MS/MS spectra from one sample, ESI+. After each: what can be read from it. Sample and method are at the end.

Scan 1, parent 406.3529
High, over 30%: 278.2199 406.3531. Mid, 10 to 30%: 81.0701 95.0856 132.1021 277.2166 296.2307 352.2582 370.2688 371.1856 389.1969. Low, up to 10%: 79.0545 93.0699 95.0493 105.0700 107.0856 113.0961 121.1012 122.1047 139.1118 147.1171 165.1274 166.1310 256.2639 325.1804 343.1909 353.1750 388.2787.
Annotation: Tentative composition C22H48NO5+. This ion alone may not settle the call. It comes off at 507 s.

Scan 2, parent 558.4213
High, over 30%: 117.0911 [C6H13O2+] 175.1330 [C9H19O3+]. Mid, 10 to 30%: 115.0754 [C6H11O2+] 233.1748 [C12H25O4+]. Low, up to 10%: 99.0805 [C6H11O+] 101.0962 [C6H13O+].
Annotation: [M+NH4]+ of C27H56O10; best candidate, uncertain: PPG (9), CC(O)COC(C)COC(C)COC(C)COC(C)COC(C)COC(C)COC(C)COC(C)CO. It comes off at 513 s.
Structure candidates for C27H56O10 [M+NH4]+, most likely first: PPG (9), CC(O)COC(C)COC(C)COC(C)COC(C)COC(C)COC(C)COC(C)COC(C)CO 67% | none of these 33%

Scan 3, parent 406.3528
High, over 30%: 256.2634 [C16H34NO+ loss of C6H14O4] 406.3526 [C22H48NO5+ precursor]. Mid, 10 to 30%: 88.0757 [C4H10NO+] 388.3420 [C22H46NO4+ loss of H2O]. Low, up to 10%: 102.0913 [C5H12NO+].
Annotation: Likely CCCCCCCCCCCCN(CCO)CCOCCOCCOCCO or a close isomer (C22H47NO5, [M+H]+). Class: Organonitrogen compounds. It comes off at 524 s.
Structure candidates for C22H47NO5 [M+H]+, most likely first: CCCCCCCCCCCCN(CCO)CCOCCOCCOCCO 72% | none of these 28%

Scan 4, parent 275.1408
High, over 30%: 95.0856 [C7H11+ loss of C8H13KO2] 99.0805 [C6H11O+ loss of C9H13KO] 123.0805 [C8H11O+ loss of C7H13KO] 137.0961 [C9H13O+ loss of C6H11KO] 221.1537 [C14H21O2+ loss of CH3K]. Mid, 10 to 30%: 79.0545 [C6H7+ loss of C9H17KO2] 81.0337 [C5H5O+ loss of C10H19KO] 81.0700 [C6H9+ loss of C9H15KO2] 105.0699 [C8H9+ loss of C7H15KO2] 107.0492 [C7H7O+ loss of C8H17KO] 119.0856 [C9H11+ loss of C6H13KO2] 161.1325 [C12H17+ loss of C3H7KO2] 175.1481 [C13H19+ loss of C2H5KO2] 177.1273 [C12H17O+ loss of C3H7KO] 193.1587 [C13H21O+ loss of C2H3KO] 203.1432 [C14H19O+ loss of CH5KO] 257.1295 [C15H22KO+ loss of H2O]. Low, up to 10%: 93.0699 [C7H9+ loss of C8H15KO2] 97.0648 [C6H9O+ loss of C9H15KO] 107.0855 [C8H11+ loss of C7H13KO2] 109.1011 [C8H13+ loss of C7H11KO2] 113.0596 [C6H9O2+ loss of C9H15K] 127.1118 [C8H15O+ loss of C7H9KO] 133.1012 [C10H13+ loss of C5H11KO2] 147.0803 [C10H11O+ loss of C5H13KO] 215.1433 239.1633 257.1548.
Annotation: Tentative composition C15H24KO2+. This ion alone may not settle the call. It comes off at 526 s.

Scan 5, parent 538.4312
High, over 30%: 344.3161 [C20H42NO3+ loss of C8H18O5] 538.4315 [C28H60NO8+ precursor]. Mid, 10 to 30%: 432.3684 [C24H50NO5+ loss of C4H10O3]. Low, up to 10%: 84.0809 [C5H10N+] 86.0965 [C5H12N+] 89.0598 114.0914 [C6H12NO+] 176.1282 [C8H18NO3+] 190.1437 [C9H20NO3+] 212.2373 [C14H30N+] 238.2530 [C16H32N+] 240.2687 [C16H34N+].
Annotation: C28H60NO8+; most likely C28H59NO8 as [M+H]+. No structure assigned. It comes off at 526 s.
Structure candidates for C28H59NO8 [M+H]+, most likely first: CCCCCCCCCCCCN(CCOCCOCCOCCO)CCOCCOCCOCCO 17% | CCCCCCCCCCCCN(CCOCCOCCO)CCOCCOCCOCCOCCO (in silico) 15% | none of these 68%

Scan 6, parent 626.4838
High, over 30%: 344.3161 [C20H42NO3+] 626.4839 [C32H68NO10+ precursor]. Mid, 10 to 30%: 520.4206 [C28H58NO7+ loss of C4H10O3]. Low, up to 10%: 84.0809 [C5H10N+] 86.0966 [C5H12N+] 89.0597 [C4H9O2+] 114.0914 [C6H12NO+] 176.1281 [C8H18NO3+] 190.1438 [C9H20NO3+] 212.2375 [C14H30N+] 238.2529 [C16H32N+] 240.2686 [C16H34N+].
Annotation: Tentative composition C32H68NO10+. It comes off at 528 s.
Structure candidates for C32H67NO10 [M+H]+, most likely first: CCCCCCCCCCCCN(CCOCCOCCO)CCOCCOCCOCCOCCOCCOCCO (in silico) 19% | none of these 81%

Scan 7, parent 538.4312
High, over 30%: 388.3421 [C22H46NO4+ loss of C6H14O4] 538.4313 [C28H60NO8+ precursor]. Mid, 10 to 30%: 256.2635 [C16H34NO+] 300.2897 [C18H38NO2+]. Low, up to 10%: 84.0809 [C5H10N+] 86.0965 [C5H12N+] 89.0598 114.0914 [C6H12NO+] 212.2372 [C14H30N+] 220.1544 [C10H22NO4+] 238.2530 [C16H32N+] 240.2685 [C16H34N+] 344.3158 [C20H42NO3+ loss of C8H18O5] 476.3947 [C26H54NO6+ loss of C2H6O2] 520.4205 [C28H58NO7+ loss of H2O].
Annotation: Likely CCCCCCCCCCCCN(CCOCCOCCOCCO)CCOCCOCCOCCO or a close isomer (C28H59NO8, [M+H]+). Class: Organonitrogen compounds. It comes off at 532 s.
Structure candidates for C28H59NO8 [M+H]+, most likely first: CCCCCCCCCCCCN(CCOCCOCCOCCO)CCOCCOCCOCCO 74% | none of these 26%

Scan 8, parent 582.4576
High, over 30%: 388.3422 [C22H46NO4+ loss of C8H18O5] 432.3684 [C24H50NO5+ loss of C6H14O4] 582.4577 [C30H64NO9+ precursor]. Low, up to 10%: 84.0809 [C5H10N+] 86.0965 [C5H12N+] 89.0598 [C4H9O2+] 114.0914 [C6H12NO+] 212.2373 [C14H30N+] 238.2530 [C16H32N+] 240.2686 [C16H34N+] 256.2637 [C16H34NO+] 300.2898 [C18H38NO2+] 344.3163 [C20H42NO3+].
Annotation: Tentative composition C30H64NO9+. It comes off at 534 s.
Structure candidates for C30H63NO9 [M+H]+, most likely first: CCCCCCCCCCCCN(CCOCCOCCOCCO)CCOCCOCCOCCOCCO (in silico) 22% | none of these 78%

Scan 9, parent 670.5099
High, over 30%: 670.5104 [C34H72NO11+ precursor]. Mid, 10 to 30%: 388.3424 [C22H46NO4+] 432.3686 [C24H50NO5+] 476.3949 [C26H54NO6+ loss of C8H18O5]. Low, up to 10%: 84.0809 [C5H10N+] 86.0966 [C5H12N+] 89.0598 [C4H9O2+] 99.0440 [C5H7O2+] 114.0915 [C6H12NO+] 212.2376 [C14H30N+] 238.2531 [C16H32N+] 240.2686 [C16H34N+] 256.2637 [C16H34NO+] 300.2908 [C18H38NO2+] 520.4207 [C28H58NO7+ loss of C6H14O4].
Annotation: Tentative composition C34H72NO11+. A better scan would help confirm this. It comes off at 536 s.
Structure candidates for C34H71NO11 [M+H]+, most likely first: CCCCCCCCCCCCN(CCOCCO)CCOCCOCCOCCOCCOCCOCCOCCOCCO (in silico) 6% | CCCCCCCCCCCCN(CCOCCOCCO)CCOCCOCCOCCOCCOCCOCCOCCO (in silico) 5% | none of these 89%

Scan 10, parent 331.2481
High, over 30%: 81.0701 [C6H9+] 85.1013 [C6H13+] 95.0856 [C7H11+] 109.1012 [C8H13+] 113.0961 [C7H13O+] 121.1012 [C9H13+] 139.1118 [C9H15O+ loss of C9H20O4] 147.1169 [C11H15+ loss of C7H20O5] 163.1482 [C12H19+ loss of C6H16O5] 165.1275 [C11H17O+ loss of C7H18O4] 173.1325 [C13H17+ loss of C5H18O5] 175.1482 [C13H19+ loss of C5H16O5] 185.1171 [C10H17O3+ loss of C8H18O2] 215.1797 [C16H23+ loss of C2H12O5] 271.2425 277.2165 [C18H29O2+ loss of 3 H2O] 295.2270 [C18H31O3+ loss of 2 H2O]. Mid, 10 to 30%: 93.0699 [C7H9+] 105.0699 [C8H9+] 107.0855 [C8H11+] 119.0856 [C9H11+] 133.1013 [C10H13+ loss of C8H22O5] 145.1012 [C11H13+ loss of C7H22O5] 149.1326 [C11H17+ loss of C7H18O5] 161.1326 [C12H17+ loss of C6H18O5] 201.1637 [C15H21+ loss of C3H14O5] 229.1952 [C17H25+ loss of CH10O5] 314.2480.
Annotation: C18H35O5+; most likely C18H34O5 as [M+H]+. No structure assigned. It comes off at 555 s.

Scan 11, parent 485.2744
High, over 30%: 79.0544 [C6H7+] 81.0701 [C6H9+] 91.0543 [C7H7+] 93.0700 [C7H9+] 95.0856 [C7H11+] 105.0700 [C8H9+] 107.0855 [C8H11+] 119.0857 [C9H11+] 121.1014 [C9H13+] 131.0856 [C10H11+] 133.1013 [C10H13+] 135.1169 [C10H15+] 145.1013 [C11H13+] 147.1169 [C11H15+] 157.1016 [C12H13+] 171.1171 [C13H15+] 213.1641 [C16H21+] 231.1748 [C16H23O+] 313.2737 [C19H37O3+ loss of C6H4O6]. Mid, 10 to 30%: 95.0495 [C6H7O+] 109.1013 [C8H13+] 117.0701 [C9H9+] 135.0806 [C9H11O+] 143.0859 [C11H11+] 149.0965 [C10H13O+] 159.1171 [C12H15+] 185.1325 [C14H17+] 335.2199.
Annotation: A weak lead: MGMG 16:4, C25H40O9, [M+H]+. It comes off at 559 s.

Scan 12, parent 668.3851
High, over 30%: 81.0701 [C6H9+] 95.0855 [C7H11+] 217.1953 [C16H25+] 235.2058 [C16H27O+] 309.2426 [C19H33O3+]. Mid, 10 to 30%: 85.0285 [C4H5O2+] 91.0390 [C3H7O3+] 97.0285 [C5H5O2+] 109.1012 [C8H13+] 121.1012 [C9H13+] 123.1168 [C9H15+] 127.0390 [C6H7O3+] 133.1012 [C10H13+] 135.1168 [C10H15+] 137.1326 [C10H17+] 145.0496 [C6H9O4+] 147.1169 [C11H15+] 151.1482 [C11H19+] 161.1325 [C12H17+] 163.0602 [C6H11O5+] 327.2534 [C19H35O4+]. Low, up to 10%: 79.0544 [C6H7+] 93.0699 [C7H9+] 97.1012 [C7H13+] 107.0856 [C8H11+] 119.0856 [C9H11+] 149.1325 [C11H17+] 175.1482 [C13H19+].
Annotation: Tentative composition C31H58NO14+. It comes off at 565 s.

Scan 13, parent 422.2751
High, over 30%: 95.0857 [C7H11+] 129.0183 [C5H5O4+] 133.1012 [C10H13+] 185.0810 [C9H13O4+] 387.2188. Mid, 10 to 30%: 81.0701 [C6H9+] 85.0651 [C5H9O+] 93.0700 [C7H9+] 95.0491 [C6H7O+] 97.0648 [C6H9O+] 105.0700 [C8H9+] 107.0855 [C8H11+] 109.0649 [C7H9O+] 109.1012 [C8H13+] 119.0862 [C9H11+] 121.1014 [C9H13+] 131.0857 [C10H11+] 135.0807 [C9H11O+] 145.1011 [C11H13+] 147.1170 [C11H15+] 149.0963 [C10H13O+] 159.1170 [C12H15+] 163.1124 [C11H15O+] 259.1521 341.2099 359.2180 369.2059 405.2332.
Annotation: C20H40NO8+; most likely C20H36O8 as [M+NH4]+. No structure assigned. Class: Carboxylic acids and derivatives. A better scan would help confirm this. It comes off at 575 s.

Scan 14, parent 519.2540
High, over 30%: 89.0421 [C4H9S+] 124.9999 [C2H6O4P+]. Mid, 10 to 30%: 107.0526 [C4H11OS+] 187.0190 [C4H12O4PS+] 333.2427 [C21H33O3+ loss of C4H11O4PS]. Low, up to 10%: 79.0546 [C6H7+] 81.0700 [C6H9+] 91.0544 [C7H7+] 93.0699 [C7H9+] 95.0856 [C7H11+] 105.0699 [C8H9+] 107.0857 [C8H11+] 119.0855 [C9H11+] 121.1012 [C9H13+] 131.0857 [C10H11+] 133.1014 [C10H13+] 159.1170 [C12H15+] 161.1326 [C12H17+] 181.0258 [C5H10O5P+] 519.2536 [C25H44O7PS+ precursor].
Annotation: Tentative composition C25H44O7PS+. It comes off at 578 s.

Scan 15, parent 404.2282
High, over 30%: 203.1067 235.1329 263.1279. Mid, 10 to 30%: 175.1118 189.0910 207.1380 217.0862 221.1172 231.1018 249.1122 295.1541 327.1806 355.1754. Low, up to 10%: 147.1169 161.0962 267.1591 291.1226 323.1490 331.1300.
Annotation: C19H34NO8+; most likely C19H30O8 as [M+NH4]+. No structure assigned. Much of the strong signal is not assigned to this ion. It comes off at 586 s.

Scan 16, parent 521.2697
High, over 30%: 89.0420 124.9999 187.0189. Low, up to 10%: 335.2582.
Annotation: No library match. Candidate ion formulas, none certain: C25H46O7PS+ 0.08. It comes off at 589 s.

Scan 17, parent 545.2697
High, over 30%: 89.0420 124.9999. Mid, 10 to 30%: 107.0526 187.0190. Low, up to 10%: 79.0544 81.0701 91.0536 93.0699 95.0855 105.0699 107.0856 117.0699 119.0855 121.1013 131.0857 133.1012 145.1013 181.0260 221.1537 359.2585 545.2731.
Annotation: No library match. Candidate ion formulas, none certain: C27H46O7PS+ 0.11. Small ions: 131.0857 C10H11+, 119.0855 C9H11+, 117.0699 C9H9+, 107.0856 C8H11+, 105.0699 C8H9+, 95.0855 C7H11+, 93.0699 C7H9+, 81.0701 C6H9+, 79.0544 C6H7+. It comes off at 593 s.

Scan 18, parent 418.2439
High, over 30%: 201.1122 [C10H17O4+] 217.1226 [C14H17O2+] 249.1487 277.1436. Mid, 10 to 30%: 111.0441 [C6H7O2+] 129.0547 [C6H9O3+] 189.1275 [C13H17O+] 309.1699 [C17H25O5+ loss of C3H11NO3] 312.3263 337.1648 [C18H25O6+ loss of C2H11NO2] 369.1911 [C19H29O7+ loss of CH7NO]. Low, up to 10%: 101.0598 [C5H9O2+] 147.0652 [C6H11O4+] 161.1325 [C12H17+] 171.1169 [C13H15+] 183.1018 [C10H15O3+] 199.1117 [C14H15O+] 221.1537 [C14H21O2+ loss of C6H15NO6] 231.1381 245.1174 259.1330 281.1748 [C16H25O4+ loss of C4H11NO4] 305.1386 [C17H21O5+ loss of C3H15NO3] 356.3528 401.2175 [C20H33O8+ loss of NH3].
Annotation: C20H36NO8+; most likely C20H32O8 as [M+NH4]+. No structure assigned. It comes off at 597 s.

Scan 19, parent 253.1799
High, over 30%: 147.1169 [C11H15+ loss of C4H10O3] 175.0755 179.1066 [C11H15O2+ loss of C4H10O] 179.1430 [C12H19O+ loss of C3H6O2] 193.1588 [C13H21O+ loss of C2H4O2] 221.1537 [C14H21O2+ loss of CH4O] 235.1120. Mid, 10 to 30%: 81.0701 [C6H9+ loss of C9H16O3] 95.0856 [C7H11+ loss of C8H14O3] 105.0335 [C7H5O+ loss of C8H20O2] 105.0699 [C8H9+ loss of C7H16O3] 107.0856 [C8H11+ loss of C7H14O3] 109.1012 [C8H13+ loss of C7H12O3] 119.0856 [C9H11+ loss of C6H14O3] 121.1013 [C9H13+ loss of C6H12O3] 123.0806 [C8H11O+ loss of C7H14O2] 125.0598 [C7H9O2+ loss of C8H16O] 133.1013 [C10H13+ loss of C5H12O3] 135.1169 [C10H15+ loss of C5H10O3] 137.0961 [C9H13O+ loss of C6H12O2] 161.1326 [C12H17+ loss of C3H8O3] 175.1482 [C13H19+ loss of C2H6O3] 177.1275 [C12H17O+ loss of C3H8O2] 179.0857 203.1797 221.1199 235.1688 [C15H23O2+ loss of H2O] 253.1804 [C15H25O3+ precursor].
Annotation: C15H25O3+; most likely C15H24O3 as [M+H]+. No structure assigned. It comes off at 598 s.

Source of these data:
Source given for the study: environmental samples
Instrument: Q Exactive
Study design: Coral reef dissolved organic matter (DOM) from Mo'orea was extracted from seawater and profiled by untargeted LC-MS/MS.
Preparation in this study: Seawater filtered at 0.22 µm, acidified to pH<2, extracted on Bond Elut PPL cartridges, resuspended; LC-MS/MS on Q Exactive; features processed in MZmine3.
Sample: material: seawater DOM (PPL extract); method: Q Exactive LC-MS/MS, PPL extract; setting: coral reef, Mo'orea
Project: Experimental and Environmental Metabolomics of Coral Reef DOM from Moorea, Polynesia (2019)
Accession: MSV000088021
